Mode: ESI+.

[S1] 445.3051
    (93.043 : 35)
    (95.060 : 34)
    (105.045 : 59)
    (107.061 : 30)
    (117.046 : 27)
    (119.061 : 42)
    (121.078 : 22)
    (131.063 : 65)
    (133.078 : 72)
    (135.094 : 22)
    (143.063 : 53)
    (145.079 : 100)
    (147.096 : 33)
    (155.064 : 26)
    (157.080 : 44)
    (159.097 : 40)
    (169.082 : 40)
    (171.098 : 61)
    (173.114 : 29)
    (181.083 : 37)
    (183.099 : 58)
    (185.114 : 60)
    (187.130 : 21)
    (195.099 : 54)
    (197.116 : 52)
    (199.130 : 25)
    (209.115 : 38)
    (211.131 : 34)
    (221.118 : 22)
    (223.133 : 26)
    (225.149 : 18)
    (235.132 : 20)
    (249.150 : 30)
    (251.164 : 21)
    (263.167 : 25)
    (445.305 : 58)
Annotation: Fragments with one fitting formula: 107.061 C6H7N2+, 105.045 C6H5N2+. No formula scored well. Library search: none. tR 278 s.

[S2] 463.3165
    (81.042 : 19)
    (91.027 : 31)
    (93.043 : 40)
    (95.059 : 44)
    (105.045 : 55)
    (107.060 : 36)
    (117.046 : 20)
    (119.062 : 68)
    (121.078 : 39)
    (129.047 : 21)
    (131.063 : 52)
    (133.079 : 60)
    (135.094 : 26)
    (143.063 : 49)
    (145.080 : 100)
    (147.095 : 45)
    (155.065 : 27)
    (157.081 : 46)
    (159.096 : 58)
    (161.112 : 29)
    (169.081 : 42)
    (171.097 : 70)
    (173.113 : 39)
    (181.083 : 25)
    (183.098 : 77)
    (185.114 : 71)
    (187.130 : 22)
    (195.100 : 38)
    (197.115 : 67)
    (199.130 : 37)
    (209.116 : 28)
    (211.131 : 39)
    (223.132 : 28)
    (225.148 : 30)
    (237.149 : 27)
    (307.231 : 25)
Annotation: Fragments with one fitting formula: 107.060 C6H7N2+, 105.045 C6H5N2+. No formula scored well. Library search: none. tR 279 s.

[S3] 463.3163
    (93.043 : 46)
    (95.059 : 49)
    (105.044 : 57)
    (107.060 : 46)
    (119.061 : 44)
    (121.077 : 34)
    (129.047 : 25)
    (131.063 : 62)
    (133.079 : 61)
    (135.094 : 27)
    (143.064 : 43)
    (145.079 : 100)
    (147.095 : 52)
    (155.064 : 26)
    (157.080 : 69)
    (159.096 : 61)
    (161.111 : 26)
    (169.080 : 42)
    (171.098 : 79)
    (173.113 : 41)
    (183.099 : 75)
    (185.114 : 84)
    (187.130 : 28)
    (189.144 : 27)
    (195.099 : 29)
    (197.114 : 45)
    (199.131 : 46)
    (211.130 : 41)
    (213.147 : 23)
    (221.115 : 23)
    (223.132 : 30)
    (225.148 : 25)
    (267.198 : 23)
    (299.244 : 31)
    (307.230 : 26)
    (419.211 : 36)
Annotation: Fragments with one fitting formula: 107.060 C6H7N2+, 105.044 C6H5N2+. No formula scored well. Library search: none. tR 281 s.

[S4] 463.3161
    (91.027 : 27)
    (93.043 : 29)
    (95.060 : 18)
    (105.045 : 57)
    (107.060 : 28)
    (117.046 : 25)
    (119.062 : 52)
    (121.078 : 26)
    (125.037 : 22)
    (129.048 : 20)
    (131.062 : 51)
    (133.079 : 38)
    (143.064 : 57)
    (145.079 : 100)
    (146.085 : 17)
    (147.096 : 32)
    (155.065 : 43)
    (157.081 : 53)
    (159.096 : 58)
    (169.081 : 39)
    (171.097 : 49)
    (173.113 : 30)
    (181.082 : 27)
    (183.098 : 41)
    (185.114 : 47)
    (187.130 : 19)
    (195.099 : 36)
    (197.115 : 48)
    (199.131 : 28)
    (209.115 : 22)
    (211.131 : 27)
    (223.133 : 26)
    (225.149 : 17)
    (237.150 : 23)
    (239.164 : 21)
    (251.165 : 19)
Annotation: Fragments with one fitting formula: 107.060 C6H7N2+, 105.045 C6H5N2+, 95.060 C5H7N2+. No formula scored well. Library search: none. tR 289 s.

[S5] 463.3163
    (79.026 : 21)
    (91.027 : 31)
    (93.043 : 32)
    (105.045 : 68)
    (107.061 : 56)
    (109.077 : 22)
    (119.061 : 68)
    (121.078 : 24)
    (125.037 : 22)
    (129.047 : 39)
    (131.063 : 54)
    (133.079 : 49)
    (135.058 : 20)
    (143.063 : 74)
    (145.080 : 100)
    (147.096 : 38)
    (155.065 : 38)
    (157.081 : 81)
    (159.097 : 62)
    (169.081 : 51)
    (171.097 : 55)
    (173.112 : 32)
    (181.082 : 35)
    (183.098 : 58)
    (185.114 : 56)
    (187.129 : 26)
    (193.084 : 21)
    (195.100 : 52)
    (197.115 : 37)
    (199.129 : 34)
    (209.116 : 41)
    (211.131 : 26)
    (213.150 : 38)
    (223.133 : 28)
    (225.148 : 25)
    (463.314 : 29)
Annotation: Fragments with one fitting formula: 107.061 C6H7N2+, 105.045 C6H5N2+. No formula scored well. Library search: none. tR 291 s.

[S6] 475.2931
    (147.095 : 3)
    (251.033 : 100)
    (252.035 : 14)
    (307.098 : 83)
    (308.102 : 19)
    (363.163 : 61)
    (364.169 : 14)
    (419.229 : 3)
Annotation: Ion formula probably C26H35N8O+. Another ion of the same compound would help confirm this. Much of the strong signal is not assigned to this ion. tR 340 s.

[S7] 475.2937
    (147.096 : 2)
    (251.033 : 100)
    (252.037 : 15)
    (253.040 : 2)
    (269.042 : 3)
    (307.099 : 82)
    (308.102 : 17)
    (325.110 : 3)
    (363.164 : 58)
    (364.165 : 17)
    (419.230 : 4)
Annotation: Ion formula probably C26H35N8O+. Another ion of the same compound would help confirm this. Much of the strong signal is not assigned to this ion. tR 342 s.

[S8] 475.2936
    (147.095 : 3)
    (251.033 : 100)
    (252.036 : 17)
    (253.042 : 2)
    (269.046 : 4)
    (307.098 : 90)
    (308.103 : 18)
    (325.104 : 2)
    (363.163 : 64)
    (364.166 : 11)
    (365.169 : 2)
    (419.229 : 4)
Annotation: Ion formula probably C26H35N8O+. Another ion of the same compound would help confirm this. Much of the strong signal is not assigned to this ion. tR 344 s.

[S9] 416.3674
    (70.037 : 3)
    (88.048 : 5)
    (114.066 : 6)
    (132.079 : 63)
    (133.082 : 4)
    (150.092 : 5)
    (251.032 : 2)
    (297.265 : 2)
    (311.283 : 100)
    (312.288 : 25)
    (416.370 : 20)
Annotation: Fragments with one fitting formula: 150.092 C9H12NO+, 114.066 C4H8N3O+. No formula scored well. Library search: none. tR 345 s.

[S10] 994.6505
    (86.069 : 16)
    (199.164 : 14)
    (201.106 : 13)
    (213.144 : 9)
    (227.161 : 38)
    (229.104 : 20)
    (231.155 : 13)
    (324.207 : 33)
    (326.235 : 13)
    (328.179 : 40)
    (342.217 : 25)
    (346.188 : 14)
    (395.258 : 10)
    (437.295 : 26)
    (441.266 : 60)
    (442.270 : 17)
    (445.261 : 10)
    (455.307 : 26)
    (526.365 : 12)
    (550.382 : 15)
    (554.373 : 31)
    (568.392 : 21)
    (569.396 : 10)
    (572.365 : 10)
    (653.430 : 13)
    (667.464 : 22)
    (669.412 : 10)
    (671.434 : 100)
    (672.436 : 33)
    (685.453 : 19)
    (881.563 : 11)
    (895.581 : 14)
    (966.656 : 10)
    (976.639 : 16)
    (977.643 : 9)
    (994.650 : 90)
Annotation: Mass differences fit H2O to 976.639, CO to 966.656. No formula scored well. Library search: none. tR 360 s.

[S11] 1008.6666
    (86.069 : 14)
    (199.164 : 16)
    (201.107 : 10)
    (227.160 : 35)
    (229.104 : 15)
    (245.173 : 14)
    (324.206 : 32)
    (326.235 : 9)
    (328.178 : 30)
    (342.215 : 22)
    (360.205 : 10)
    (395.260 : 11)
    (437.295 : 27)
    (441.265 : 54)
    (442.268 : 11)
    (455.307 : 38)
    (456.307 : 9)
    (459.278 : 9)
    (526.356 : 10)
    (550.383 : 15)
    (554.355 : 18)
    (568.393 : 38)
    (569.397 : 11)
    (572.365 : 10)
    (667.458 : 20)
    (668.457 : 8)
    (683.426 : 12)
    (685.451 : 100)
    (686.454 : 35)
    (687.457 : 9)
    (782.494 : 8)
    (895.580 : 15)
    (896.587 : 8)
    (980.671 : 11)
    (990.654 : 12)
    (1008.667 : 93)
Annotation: Mass differences fit H2O to 990.654, CO to 980.671. No formula scored well. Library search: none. tR 361 s.

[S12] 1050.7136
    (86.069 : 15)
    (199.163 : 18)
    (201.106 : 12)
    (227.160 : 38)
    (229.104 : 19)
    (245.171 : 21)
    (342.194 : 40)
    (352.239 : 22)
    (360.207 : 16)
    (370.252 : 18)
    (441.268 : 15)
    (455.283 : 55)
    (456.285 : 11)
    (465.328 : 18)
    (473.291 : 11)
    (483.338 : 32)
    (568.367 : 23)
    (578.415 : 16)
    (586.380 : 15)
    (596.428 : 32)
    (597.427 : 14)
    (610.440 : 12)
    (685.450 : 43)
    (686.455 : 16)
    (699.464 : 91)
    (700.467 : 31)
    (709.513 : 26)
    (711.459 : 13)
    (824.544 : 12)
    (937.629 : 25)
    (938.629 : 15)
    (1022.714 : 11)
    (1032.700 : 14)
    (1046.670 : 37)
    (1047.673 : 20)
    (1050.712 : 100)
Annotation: Mass differences fit H2O to 1032.700, CO to 1022.714. No formula scored well. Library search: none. tR 383 s.

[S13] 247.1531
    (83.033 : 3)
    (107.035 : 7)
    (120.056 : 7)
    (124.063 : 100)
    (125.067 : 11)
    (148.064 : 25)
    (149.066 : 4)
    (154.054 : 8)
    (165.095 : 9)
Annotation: No formula scored well. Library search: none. tR 389 s.

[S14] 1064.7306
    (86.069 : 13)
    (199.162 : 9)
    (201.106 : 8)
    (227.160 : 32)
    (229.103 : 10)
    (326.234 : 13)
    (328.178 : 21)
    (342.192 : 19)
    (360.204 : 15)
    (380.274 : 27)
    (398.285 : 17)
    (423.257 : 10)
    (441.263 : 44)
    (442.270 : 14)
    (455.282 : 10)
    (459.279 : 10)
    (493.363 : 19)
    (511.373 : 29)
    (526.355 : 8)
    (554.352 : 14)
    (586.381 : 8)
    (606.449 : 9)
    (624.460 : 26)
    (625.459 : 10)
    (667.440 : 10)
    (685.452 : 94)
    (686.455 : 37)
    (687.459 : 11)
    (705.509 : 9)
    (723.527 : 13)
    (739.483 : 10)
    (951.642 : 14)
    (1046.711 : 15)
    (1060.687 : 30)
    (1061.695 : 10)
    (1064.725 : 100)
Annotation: No formula scored well. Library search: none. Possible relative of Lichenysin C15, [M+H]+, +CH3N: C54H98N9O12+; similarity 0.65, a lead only. tR 396 s.

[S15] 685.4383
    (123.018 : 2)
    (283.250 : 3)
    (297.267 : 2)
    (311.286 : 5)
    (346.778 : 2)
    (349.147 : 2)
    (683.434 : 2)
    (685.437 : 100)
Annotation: Ion formula probably C42H63NaO4P+. Another ion of the same compound would help confirm this. tR 409 s.

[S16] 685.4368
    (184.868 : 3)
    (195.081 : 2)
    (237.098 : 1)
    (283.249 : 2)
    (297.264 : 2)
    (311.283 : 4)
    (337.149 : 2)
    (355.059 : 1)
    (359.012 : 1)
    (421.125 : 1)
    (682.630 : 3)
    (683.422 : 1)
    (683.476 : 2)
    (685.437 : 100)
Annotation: Composition C42H63NaO4P+; not identified further. Another ion of the same compound would help confirm this. tR 411 s.

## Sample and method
Species: Staphylococcus sp.
MS platform: impact HD
Preparation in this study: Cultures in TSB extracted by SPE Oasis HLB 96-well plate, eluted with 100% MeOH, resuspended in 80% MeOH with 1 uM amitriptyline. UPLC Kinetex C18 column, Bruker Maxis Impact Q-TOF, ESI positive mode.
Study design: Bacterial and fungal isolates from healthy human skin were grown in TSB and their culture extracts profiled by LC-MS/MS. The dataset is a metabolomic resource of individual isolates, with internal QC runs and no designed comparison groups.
Medium: TSB
Extract: SPE HLB, 100% MeOH elution
Setting: human skin isolate
Material: culture extract of skin isolate
Data set: Human Skin Microbiome Isolates
